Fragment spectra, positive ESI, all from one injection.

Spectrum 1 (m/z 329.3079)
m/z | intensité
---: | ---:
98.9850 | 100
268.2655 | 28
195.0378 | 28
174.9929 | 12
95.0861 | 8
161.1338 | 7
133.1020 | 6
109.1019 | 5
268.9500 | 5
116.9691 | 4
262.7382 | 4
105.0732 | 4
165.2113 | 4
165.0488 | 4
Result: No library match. No confident formula. Fragments with one fitting formula: 95.0861 C7H11+. RT = 2774 s

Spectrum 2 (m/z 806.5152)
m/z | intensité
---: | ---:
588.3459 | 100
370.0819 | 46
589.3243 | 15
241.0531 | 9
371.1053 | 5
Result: Likely Irganox 3114, CC(C)(C)c1cc(Cn2c(=O)n(Cc3cc(C(C)(C)C)c(O)c(C(C)(C)C)c3)c(=O)n(Cc3cc(C(C)(C)C)c(O)c(C(C)(C)C)c3)c2=O)cc(C(C)(C)C)c1O (C48H69N3O6, [M+Na]+). RT = 2786 s.
Ranked candidates for C48H69N3O6 [M+Na]+: Irganox 3114, CC(C)(C)c1cc(Cn2c(=O)n(Cc3cc(C(C)(C)C)c(O)c(C(C)(C)C)c3)c(=O)n(Cc3cc(C(C)(C)C)c(O)c(C(C)(C)C)c3)c2=O)cc(C(C)(C)C)c1O 0.80; none of these 0.20
Fragment ions: 370.0819 C19H13N3NaO4+; 371.1053 C22H15N2O4+

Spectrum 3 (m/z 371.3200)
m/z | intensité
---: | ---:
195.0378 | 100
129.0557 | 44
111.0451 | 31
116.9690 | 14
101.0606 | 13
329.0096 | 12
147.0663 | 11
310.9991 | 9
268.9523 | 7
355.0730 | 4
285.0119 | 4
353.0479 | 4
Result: Ion formula C22H43O4+; adduct and structure open. Much of the strong signal is not assigned to this ion. RT = 2795 s

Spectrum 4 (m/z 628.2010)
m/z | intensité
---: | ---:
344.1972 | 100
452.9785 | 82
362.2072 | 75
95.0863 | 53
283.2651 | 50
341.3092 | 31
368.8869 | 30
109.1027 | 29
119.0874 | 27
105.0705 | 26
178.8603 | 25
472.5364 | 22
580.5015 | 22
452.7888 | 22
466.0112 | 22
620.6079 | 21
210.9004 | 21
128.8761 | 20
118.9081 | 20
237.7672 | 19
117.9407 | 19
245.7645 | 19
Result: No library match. No confident formula. Fragments with one fitting formula: 109.1027 C8H13+, 105.0705 C8H9+, 95.0863 C7H11+. RT = 2799 s

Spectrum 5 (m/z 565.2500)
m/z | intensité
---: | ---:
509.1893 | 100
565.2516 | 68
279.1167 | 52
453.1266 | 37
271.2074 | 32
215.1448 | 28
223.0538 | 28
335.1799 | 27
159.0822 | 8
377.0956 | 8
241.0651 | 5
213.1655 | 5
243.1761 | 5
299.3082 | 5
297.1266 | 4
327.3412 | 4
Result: Best ion formula, uncertain: C29H43O7P2+. RT = 2804 s.
Fragment ions: 159.0822 C11H11O+; 213.1655 C16H21+; 215.1448 C15H19O+; 223.0538 C11H12O3P+; 241.0651 C11H14O4P+; 243.1761 C17H23O+; 271.2074 C19H27O+; 279.1167 C15H20O3P+; 297.1266 C15H22O4P+; 335.1799 C19H28O3P+; 377.0956 C15H23O7P2+; 453.1266 C21H27O7P2+; 509.1893 C25H35O7P2+ (C4H8 lost); 565.2516 C29H43O7P2+ (precursor)

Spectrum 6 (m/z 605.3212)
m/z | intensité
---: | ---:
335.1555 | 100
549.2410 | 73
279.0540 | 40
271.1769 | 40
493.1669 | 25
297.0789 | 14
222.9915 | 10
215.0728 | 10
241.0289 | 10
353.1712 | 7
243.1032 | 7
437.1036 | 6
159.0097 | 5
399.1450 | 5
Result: Ion formula C33H51O6P2+; adduct and structure open. A better scan would help confirm this. RT = 2821 s

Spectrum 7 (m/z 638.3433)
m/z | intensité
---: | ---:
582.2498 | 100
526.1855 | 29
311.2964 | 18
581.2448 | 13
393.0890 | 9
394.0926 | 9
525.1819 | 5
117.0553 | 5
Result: Best ion formula, uncertain: C33H54NO7P2+. This ion alone may not settle the call. Much of the strong signal is not assigned to this ion. RT = 2832 s

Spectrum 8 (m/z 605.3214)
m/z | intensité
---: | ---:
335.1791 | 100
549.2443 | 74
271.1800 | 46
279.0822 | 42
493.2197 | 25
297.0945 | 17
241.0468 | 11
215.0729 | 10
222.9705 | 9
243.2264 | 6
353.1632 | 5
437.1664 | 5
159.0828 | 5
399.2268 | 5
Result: Likely Bis (2,4-di-tert-butylphenyl) pentaerythritol diphosphite, CC(C)(C)c1ccc(OP2OCC3(CO2)COP(Oc2ccc(C(C)(C)C)cc2C(C)(C)C)OC3)c(C(C)(C)C)c1 (C33H50O6P2, [M+H]+). Class: Benzene and substituted derivatives. A better scan would help confirm this. RT = 2883 s.
Ranked candidates for C33H50O6P2 [M+H]+: Bis (2,4-di-tert-butylphenyl) pentaerythritol diphosphite, CC(C)(C)c1ccc(OP2OCC3(CO2)COP(Oc2ccc(C(C)(C)C)cc2C(C)(C)C)OC3)c(C(C)(C)C)c1 0.73; none of these 0.27
Fragment ions: 159.0828 C11H11O+; 215.0729 C13H11O3+; 279.0822 C21H11O+; 297.0945 C21H13O2+; 335.1791 C19H28O3P+; 437.1664 C22H31O5P2+

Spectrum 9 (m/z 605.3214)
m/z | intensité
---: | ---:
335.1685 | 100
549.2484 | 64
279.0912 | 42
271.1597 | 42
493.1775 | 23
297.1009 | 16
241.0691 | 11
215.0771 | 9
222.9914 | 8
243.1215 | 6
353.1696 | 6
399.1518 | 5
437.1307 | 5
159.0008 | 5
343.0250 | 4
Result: Ion formula C33H51O6P2+; adduct and structure open. A better scan would help confirm this. RT = 2884 s

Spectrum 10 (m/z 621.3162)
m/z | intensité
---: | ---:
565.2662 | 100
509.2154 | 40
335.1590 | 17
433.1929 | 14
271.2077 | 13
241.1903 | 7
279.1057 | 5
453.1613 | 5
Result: Ion formula C33H51O7P2+; adduct and structure open. A better scan would help confirm this. RT = 2896 s

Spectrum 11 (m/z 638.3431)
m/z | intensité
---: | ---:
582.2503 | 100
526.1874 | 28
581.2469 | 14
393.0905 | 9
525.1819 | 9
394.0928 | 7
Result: Best ion formula, uncertain: C33H54NO7P2+. This ion alone may not settle the call. Much of the strong signal is not assigned to this ion. RT = 2896 s

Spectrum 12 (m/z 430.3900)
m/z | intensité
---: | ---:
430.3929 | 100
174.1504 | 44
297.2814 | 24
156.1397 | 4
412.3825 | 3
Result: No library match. No confident formula. Fragments with one fitting formula: 174.1504 C9H20NO2+, 156.1397 C9H18NO+. RT = 2899 s

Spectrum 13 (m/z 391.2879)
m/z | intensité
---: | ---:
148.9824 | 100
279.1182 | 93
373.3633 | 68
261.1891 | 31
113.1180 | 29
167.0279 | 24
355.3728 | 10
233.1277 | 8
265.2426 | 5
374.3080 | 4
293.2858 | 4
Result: Best ion formula, uncertain: C24H39O4+. Much of the strong signal is not assigned to this ion. RT = 2907 s

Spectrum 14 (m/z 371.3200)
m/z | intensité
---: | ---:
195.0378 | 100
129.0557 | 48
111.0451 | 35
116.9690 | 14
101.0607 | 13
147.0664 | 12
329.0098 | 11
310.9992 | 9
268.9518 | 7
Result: Ion formula C22H43O4+; adduct and structure open. Much of the strong signal is not assigned to this ion. RT = 2909 s

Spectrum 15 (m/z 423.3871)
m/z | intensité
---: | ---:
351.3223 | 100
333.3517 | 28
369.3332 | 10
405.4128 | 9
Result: Best ion formula, uncertain: C27H51O3+. A better scan would help confirm this. RT = 2943 s

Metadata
Species: Mus musculus
Instrument: LTQ Orbitrap Velos
Study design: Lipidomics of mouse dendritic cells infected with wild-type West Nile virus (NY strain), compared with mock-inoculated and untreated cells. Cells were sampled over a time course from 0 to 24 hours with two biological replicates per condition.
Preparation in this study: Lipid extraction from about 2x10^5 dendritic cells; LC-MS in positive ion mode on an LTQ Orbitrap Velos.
Run details: method: lipidomics, positive mode, LTQ Orbitrap Velos; treatment: untreated; time: 0 h; material: dendritic cells
Project: Mouse dendritic cell lipidome response to wild-type West Nile virus (WNV-NY)
